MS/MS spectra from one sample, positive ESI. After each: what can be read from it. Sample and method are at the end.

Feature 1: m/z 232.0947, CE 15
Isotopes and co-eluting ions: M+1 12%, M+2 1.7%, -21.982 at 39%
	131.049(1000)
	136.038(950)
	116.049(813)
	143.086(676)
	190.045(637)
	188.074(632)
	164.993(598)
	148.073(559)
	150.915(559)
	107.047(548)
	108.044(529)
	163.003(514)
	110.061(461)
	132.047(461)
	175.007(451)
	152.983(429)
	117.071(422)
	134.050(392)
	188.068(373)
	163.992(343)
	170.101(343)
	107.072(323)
Fragments with one fitting formula: 117.071 C9H9+, 110.061 C6H8NO+. Elutes at 148 s.

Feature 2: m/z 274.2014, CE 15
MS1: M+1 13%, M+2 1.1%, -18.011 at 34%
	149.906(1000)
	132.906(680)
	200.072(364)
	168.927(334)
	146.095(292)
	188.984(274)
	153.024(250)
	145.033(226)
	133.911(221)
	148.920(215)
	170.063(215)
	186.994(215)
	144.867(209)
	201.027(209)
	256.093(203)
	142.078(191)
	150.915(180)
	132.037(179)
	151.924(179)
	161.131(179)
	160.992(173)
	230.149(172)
Unknown. Elutes at 217 s.

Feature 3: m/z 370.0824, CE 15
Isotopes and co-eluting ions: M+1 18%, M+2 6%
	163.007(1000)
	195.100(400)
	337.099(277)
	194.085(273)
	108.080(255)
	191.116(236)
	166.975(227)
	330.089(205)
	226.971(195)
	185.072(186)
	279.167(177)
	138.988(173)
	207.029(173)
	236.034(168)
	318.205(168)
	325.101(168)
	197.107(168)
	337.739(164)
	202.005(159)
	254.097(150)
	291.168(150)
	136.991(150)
Tentative formulas, best first: C16H15F3N3O2S+, score 0.89. The first would be C16H14F3N3O2S as [M+H]+. Under C16H15F3N3O2S+: fragments: 191.116 C11H15N2O+, 108.080 C7H10N+. Elutes at 172 s.

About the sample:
MS platform: Waters SYNAPT G2-S
